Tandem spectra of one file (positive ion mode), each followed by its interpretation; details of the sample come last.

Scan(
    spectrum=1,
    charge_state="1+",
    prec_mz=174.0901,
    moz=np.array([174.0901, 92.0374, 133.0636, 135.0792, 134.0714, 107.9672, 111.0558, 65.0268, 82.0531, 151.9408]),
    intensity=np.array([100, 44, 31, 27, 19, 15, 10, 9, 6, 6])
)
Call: No formula scored well. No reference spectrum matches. Retention 7.2 min.

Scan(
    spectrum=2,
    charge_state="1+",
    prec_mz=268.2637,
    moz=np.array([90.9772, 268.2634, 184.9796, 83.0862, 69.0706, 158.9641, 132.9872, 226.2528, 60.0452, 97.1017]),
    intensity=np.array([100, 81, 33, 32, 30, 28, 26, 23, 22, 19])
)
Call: Tentative composition C17H34NO+. Some main peaks are unassigned, so the spectrum may be mixed. Retention 7.3 min.

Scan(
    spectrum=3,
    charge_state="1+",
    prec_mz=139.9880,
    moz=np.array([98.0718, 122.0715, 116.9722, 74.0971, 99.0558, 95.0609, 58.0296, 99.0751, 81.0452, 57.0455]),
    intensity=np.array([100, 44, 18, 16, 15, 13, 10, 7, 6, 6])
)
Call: Likely inorganic or metal-containing ion. This scan alone may not settle the call. Retention 7.3 min.

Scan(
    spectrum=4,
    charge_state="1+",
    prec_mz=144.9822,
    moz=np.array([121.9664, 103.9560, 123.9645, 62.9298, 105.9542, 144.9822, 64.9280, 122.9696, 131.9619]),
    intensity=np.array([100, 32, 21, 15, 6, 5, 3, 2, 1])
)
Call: Likely inorganic or metal-containing ion. Retention 7.3 min.

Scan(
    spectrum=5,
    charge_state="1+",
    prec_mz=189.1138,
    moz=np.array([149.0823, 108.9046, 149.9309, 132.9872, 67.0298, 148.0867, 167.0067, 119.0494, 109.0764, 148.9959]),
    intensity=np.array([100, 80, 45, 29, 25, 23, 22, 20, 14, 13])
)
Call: Tentative composition C10H13N4+. This ion alone may not settle the call. Some main peaks are unassigned, so the spectrum may be mixed. Retention 7.3 min.

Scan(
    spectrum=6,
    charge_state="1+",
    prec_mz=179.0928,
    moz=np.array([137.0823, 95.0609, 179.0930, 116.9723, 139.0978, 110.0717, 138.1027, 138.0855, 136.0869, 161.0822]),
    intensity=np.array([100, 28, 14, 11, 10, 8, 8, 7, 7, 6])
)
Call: Ion C8H11N4O+, likely [M+H]+ of C8H10N4O; structure open. Retention 7.4 min.
Peak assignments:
- 95.0609: C5H7N2+ loss of C3H4N2O
- 110.0717: C5H8N3+ loss of C3H3NO
- 136.0869: C7H10N3+ loss of HNCO
- 137.0823: C6H9N4+ loss of C2H2O
- 161.0822: C8H9N4+ loss of H2O
- 179.0930: precursor

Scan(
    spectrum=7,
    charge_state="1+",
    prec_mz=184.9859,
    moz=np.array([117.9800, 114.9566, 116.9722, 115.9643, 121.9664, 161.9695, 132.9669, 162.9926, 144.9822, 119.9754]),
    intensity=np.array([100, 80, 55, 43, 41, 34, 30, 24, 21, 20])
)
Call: Likely inorganic or metal-containing ion. Retention 7.4 min.

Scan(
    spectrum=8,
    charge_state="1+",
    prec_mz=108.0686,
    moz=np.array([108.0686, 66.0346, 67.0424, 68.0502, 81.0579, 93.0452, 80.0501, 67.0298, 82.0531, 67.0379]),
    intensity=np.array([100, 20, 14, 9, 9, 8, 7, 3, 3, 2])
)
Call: Losses from the precursor: HCN to 81.0579. No formula scored well. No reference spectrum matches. Retention 7.4 min.

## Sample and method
Mass spectrometer: Q Exactive
Study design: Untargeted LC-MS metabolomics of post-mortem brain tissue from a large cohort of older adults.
Run type: blank
Project: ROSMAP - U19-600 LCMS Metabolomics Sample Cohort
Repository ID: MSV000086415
